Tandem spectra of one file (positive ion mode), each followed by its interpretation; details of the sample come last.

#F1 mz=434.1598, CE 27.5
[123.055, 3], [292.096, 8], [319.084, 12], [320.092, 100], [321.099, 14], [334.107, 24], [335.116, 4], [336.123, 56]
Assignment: Formula candidates: C25H24NO6+ (score 0.89, explains 93%). Assuming C25H24NO6+: main product ions: 336.123 C20H18NO4+, 334.107 C20H16NO4+, 320.092 C19H14NO4+, 292.096 C18H14NO3+.

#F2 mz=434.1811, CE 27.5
[69.035, 4], [70.066, 3] C4H8N+, [85.029, 11] C4H5O2+, [99.045, 3] C5H7O2+, [107.050, 68] C7H7O+, [116.072, 3], [121.066, 3] C8H9O+, [123.044, 14] C7H7O2+, [128.071, 4] C6H10NO2+, [137.061, 2], [142.087, 2], [143.049, 19] C10H7O+, [145.066, 8] C10H9O+, [161.061, 12] C10H9O2+, [164.072, 9], [237.094, 3], [255.102, 45] C16H15O3+, [272.128, 27] C16H18NO3+, [342.096, 2], [409.129, 2], [434.184, 100] C22H28NO8+ (precursor)
Assignment: [M+H]+ of C22H27NO8; a weak lead is OCC1OC(Oc2ccc(CC3NCCc4cc(O)c(O)cc43)cc2)C(O)C(O)C1O or something close to it. Confidence 0.52.
Possible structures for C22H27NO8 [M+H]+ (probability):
  0.52 OCC1OC(Oc2ccc(CC3NCCc4cc(O)c(O)cc43)cc2)C(O)C(O)C1O
  0.48 other

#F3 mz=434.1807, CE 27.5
[85.029, 9] C4H5O2+, [97.029, 4], [107.050, 100] C7H7O+, [123.044, 12] C7H7O2+, [143.049, 9] C10H7O+, [145.065, 12] C10H9O+, [149.060, 4] C9H9O2+, [161.060, 34] C10H9O2+, [237.091, 9] C16H13O2+, [255.101, 45] C16H15O3+, [272.128, 30] C16H18NO3+, [434.181, 98] C22H28NO8+ (precursor)
Assignment: [M+H]+ of C22H27NO8; a weak lead is OCC1OC(Oc2ccc(CC3NCCc4cc(O)c(O)cc43)cc2)C(O)C(O)C1O or something close to it. Confidence 0.53.
Possible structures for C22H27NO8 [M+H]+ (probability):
  0.53 OCC1OC(Oc2ccc(CC3NCCc4cc(O)c(O)cc43)cc2)C(O)C(O)C1O
  0.47 other

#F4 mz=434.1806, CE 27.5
[69.034, 6] C4H5O+, [85.029, 16] C4H5O2+, [100.076, 7] C5H10NO+, [107.050, 100] C7H7O+, [123.044, 17] C7H7O2+, [127.039, 4] C6H7O3+, [128.071, 44] C6H10NO2+, [142.086, 6] C7H12NO2+, [143.050, 8] C10H7O+, [145.065, 11] C10H9O+, [161.060, 38] C10H9O2+, [188.091, 7] C8H14NO4+, [194.081, 6] C10H12NO3+, [237.091, 7] C16H13O2+, [255.102, 49] C16H15O3+, [272.128, 30] C16H18NO3+, [332.134, 9] C14H22NO8+, [434.182, 100] C22H28NO8+ (precursor)
Assignment: [M+H]+ of C22H27NO8; a weak lead is OCC1OC(Oc2ccc(CC3NCCc4cc(O)c(O)cc43)cc2)C(O)C(O)C1O or something close to it. Class: Isoquinolines and derivatives. Confidence 0.50.
Possible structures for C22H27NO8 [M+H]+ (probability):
  0.50 OCC1OC(Oc2ccc(CC3NCCc4cc(O)c(O)cc43)cc2)C(O)C(O)C1O
  0.50 other

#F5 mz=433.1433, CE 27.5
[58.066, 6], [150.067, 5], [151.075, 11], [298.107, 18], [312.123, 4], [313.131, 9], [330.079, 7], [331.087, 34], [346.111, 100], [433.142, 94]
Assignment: Formula candidates: C21H25N2O6S+ (score 0.52, explains 84%). Top candidate: [M+H]+ of C21H24N2O6S. Assuming C21H25N2O6S+: fragment formulas: 346.111 C18H20NO4S+, 330.079 C17H16NO4S+, 298.107 C17H16NO4+, 151.075 C9H11O2+, 58.066 C3H8N+.

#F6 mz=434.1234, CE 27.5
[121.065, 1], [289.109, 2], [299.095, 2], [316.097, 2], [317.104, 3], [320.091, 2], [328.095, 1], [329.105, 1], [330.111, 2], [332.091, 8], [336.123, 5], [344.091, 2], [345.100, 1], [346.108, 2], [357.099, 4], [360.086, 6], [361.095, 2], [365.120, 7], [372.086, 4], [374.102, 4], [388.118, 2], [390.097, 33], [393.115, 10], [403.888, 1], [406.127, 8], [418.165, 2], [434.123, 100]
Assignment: Neutral losses: C2H4O2 to 374.102. Formula candidates: C24H20NO7+ (score 0.87, explains 83%). Assuming C24H20NO7+: main product ions: 406.127 C23H20NO6+, 390.097 C22H16NO6+, 388.118 C23H18NO5+, 374.102 C22H16NO5+, 372.086 C22H14NO5+, 360.086 C21H14NO5+, 357.099 C19H17O7+, 346.108 C21H16NO4+, 344.091 C21H14NO4+, 336.123 C20H18NO4+, 332.091 C20H14NO4+, 320.091 C19H14NO4+, 316.097 C20H14NO3+, 121.065 C8H9O+.

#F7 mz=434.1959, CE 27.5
[54.903, 2], [98.960, 2], [214.060, 2], [249.032, 2], [320.092, 4] C19H14NO4+, [321.098, 7], [334.108, 4] C20H16NO4+, [338.140, 2], [345.102, 2], [346.103, 2], [348.087, 7] C20H14NO5+ (C6H14 lost), [362.101, 8] C21H16NO5+ (C5H12 lost), [376.156, 3], [390.170, 24] C24H24NO4+ (C2H4O lost), [402.171, 7] C25H24NO4+ (CH4O lost), [404.147, 12], [416.111, 17], [418.164, 21] C25H24NO5+ (CH4 lost), [419.170, 20], [434.196, 100] C26H28NO5+ (precursor)
Assignment: C26H28NO5+; most likely C26H28NO5 as [M]+. No structure assigned. Confidence 0.89.
Possible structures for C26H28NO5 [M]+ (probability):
  0.10 CCCCCC(=O)c1c2[n+](cc3c(OC)c(OC)ccc13)CCc1cc3c(cc1-2)OCO3 (in silico)
  0.04 CCCCC(=O)Cc1c2[n+](cc3c(OC)c(OC)ccc13)CCc1cc3c(cc1-2)OCO3 (in silico)
  0.86 other

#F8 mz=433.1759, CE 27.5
[292.097, 10] C18H14NO3+, [306.076, 4] C18H12NO4+, [320.092, 13] C19H14NO4+, [321.100, 29] C19H15NO4+•, [336.123, 100] C20H18NO4+ (C5H7NO lost)
Assignment: Ion formula probably C25H25N2O5+. Confidence 0.81.

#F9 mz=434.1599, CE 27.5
[292.097, 4], [320.092, 100] C19H14NO4+, [336.123, 6] C20H18NO4+ (C5H6O2 lost), [434.160, 44] C25H24NO6+ (precursor)
Assignment: Ion formula probably C25H24NO6+. Confidence 0.71.
Possible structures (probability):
  0.11 C=CCOC(=O)COc1ccc2c(c1C)OC(=Cc1cn(C)c3ccc(OC)cc13)C2=O as [M+H]+
  0.03 COc1ccc2cc3[n+](cc2c1OCC1CCC(=O)O1)CCc1cc2c(cc1-3)OCCO2 as [M]+ (in silico)
  0.86 other

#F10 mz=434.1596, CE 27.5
[320.092, 100] C19H14NO4+, [335.114, 9], [434.160, 48] C25H24NO6+ (precursor)
Assignment: Ion formula probably C25H24NO6+. Confidence 0.71.
Possible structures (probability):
  0.11 C=CCOC(=O)COc1ccc2c(c1C)OC(=Cc1cn(C)c3ccc(OC)cc13)C2=O as [M+H]+
  0.03 COc1ccc2cc3[n+](cc2c1OCC1CCC(=O)O1)CCc1cc2c(cc1-3)OCCO2 as [M]+ (in silico)
  0.86 other

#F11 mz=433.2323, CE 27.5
[55.055, 1] C4H7+, [57.034, 2] C3H5O+, [57.071, 9] C4H9+, [59.075, 1], [63.992, 1], [67.055, 1] C5H7+, [69.071, 1] C5H9+, [71.086, 9] C5H11+, [81.070, 5] C6H9+, [83.086, 1] C6H11+, [85.102, 4] C6H13+, [95.086, 6] C7H11+, [98.054, 1], [104.064, 1], [109.101, 6] C8H13+, [119.086, 1] C9H11+, [120.966, 7], [121.101, 1] C9H13+, [154.123, 3], [162.053, 1], [176.992, 1] C3H7NaO5P+, [195.003, 7] C3H9NaO6P+, [261.220, 1], [313.274, 15], [335.258, 1], [375.704, 1], [380.818, 1], [410.242, 1], [415.221, 4] C19H37NaO6P+ (H2O lost), [433.232, 100] C19H39NaO7P+ (precursor)
Assignment: Composition C19H39NaO7P+; not identified further. Confidence 1.00.

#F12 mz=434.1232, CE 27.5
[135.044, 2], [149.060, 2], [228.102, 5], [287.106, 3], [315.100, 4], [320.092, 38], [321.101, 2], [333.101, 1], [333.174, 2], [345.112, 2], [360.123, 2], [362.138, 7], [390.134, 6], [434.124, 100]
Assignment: Neutral losses: CO2 to 390.134. Formula candidates: C24H20NO7+ (score 0.78, explains 84%). Assuming C24H20NO7+: fragment formulas: 390.134 C23H20NO5+, 362.138 C22H20NO4+, 360.123 C22H18NO4+, 345.112 C22H17O4+, 320.092 C19H14NO4+, 315.100 C21H15O3+, 287.106 C20H15O2+, 228.102 C14H14NO2+, 149.060 C9H9O2+, 135.044 C8H7O2+.

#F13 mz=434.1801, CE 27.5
[58.066, 8] C3H8N+, [69.034, 4] C4H5O+, [85.029, 7] C4H5O2+, [97.029, 3] C5H5O2+, [107.050, 68] C7H7O+, [115.054, 3] C9H7+, [121.065, 4] C8H9O+, [123.044, 9] C7H7O2+, [127.039, 2], [143.049, 16] C10H7O+, [145.065, 9] C10H9O+, [161.060, 16] C10H9O2+, [164.071, 8] C9H10NO2+, [165.069, 3] C13H9+, [209.097, 2], [237.091, 4] C16H13O2+, [255.101, 47] C16H15O3+, [272.128, 41] C16H18NO3+, [434.182, 100] C22H28NO8+ (precursor)
Assignment: [M+H]+ of C22H27NO8; a weak lead is OCC1OC(Oc2ccc(CC3NCCc4cc(O)c(O)cc43)cc2)C(O)C(O)C1O or something close to it. Class: Isoquinolines and derivatives. Confidence 0.53.
Possible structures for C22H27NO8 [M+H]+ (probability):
  0.53 OCC1OC(Oc2ccc(CC3NCCc4cc(O)c(O)cc43)cc2)C(O)C(O)C1O
  0.47 other

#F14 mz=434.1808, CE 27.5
[69.034, 4] C4H5O+, [85.029, 11] C4H5O2+, [97.029, 3] C5H5O2+, [107.050, 77] C7H7O+, [123.044, 11] C7H7O2+, [127.039, 2], [143.049, 17] C10H7O+, [145.065, 9] C10H9O+, [161.060, 17] C10H9O2+, [164.071, 6] C9H10NO2+, [209.096, 3], [237.091, 5] C16H13O2+, [255.101, 56] C16H15O3+, [272.128, 32] C16H18NO3+, [434.181, 100] C22H28NO8+ (precursor)
Assignment: [M+H]+ of C22H27NO8; a weak lead is OCC1OC(Oc2ccc(CC3NCCc4cc(O)c(O)cc43)cc2)C(O)C(O)C1O or something close to it. Confidence 0.53.
Possible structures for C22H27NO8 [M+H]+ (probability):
  0.53 OCC1OC(Oc2ccc(CC3NCCc4cc(O)c(O)cc43)cc2)C(O)C(O)C1O
  0.47 other

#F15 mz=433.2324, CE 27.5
[51.016, 1], [57.034, 1] C3H5O+, [57.071, 9] C4H9+, [59.910, 1], [62.930, 1], [67.055, 2] C5H7+, [71.086, 7] C5H11+, [81.071, 4] C6H9+, [83.086, 1] C6H11+, [85.102, 5] C6H13+, [95.086, 4] C7H11+, [109.102, 4] C8H13+, [120.966, 5], [123.117, 1] C9H15+, [176.993, 1] C3H7NaO5P+, [195.003, 7] C3H9NaO6P+, [274.873, 1], [313.273, 11], [335.258, 1], [415.222, 3] C19H37NaO6P+ (H2O lost), [433.233, 100] C19H39NaO7P+ (precursor)
Assignment: Composition C19H39NaO7P+; not identified further. Class: Glycerophospholipids. Confidence 1.00.

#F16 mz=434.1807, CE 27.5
[69.034, 4] C4H5O+, [85.029, 12] C4H5O2+, [97.029, 3] C5H5O2+, [107.050, 74] C7H7O+, [123.044, 10] C7H7O2+, [127.039, 5] C6H7O3+, [143.049, 7] C10H7O+, [145.065, 11] C10H9O+, [149.060, 3], [161.060, 32] C10H9O2+, [164.071, 4] C9H10NO2+, [209.096, 3] C15H13O+, [237.091, 5] C16H13O2+, [255.101, 45] C16H15O3+, [272.128, 17] C16H18NO3+, [434.181, 100] C22H28NO8+ (precursor)
Assignment: [M+H]+ of C22H27NO8; a weak lead is OCC1OC(Oc2ccc(CC3NCCc4cc(O)c(O)cc43)cc2)C(O)C(O)C1O or something close to it. Confidence 0.53.
Possible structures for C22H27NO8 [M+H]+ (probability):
  0.53 OCC1OC(Oc2ccc(CC3NCCc4cc(O)c(O)cc43)cc2)C(O)C(O)C1O
  0.47 other

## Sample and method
Source given for the study: Coptis chinensis
MS platform: Q Exactive
Title: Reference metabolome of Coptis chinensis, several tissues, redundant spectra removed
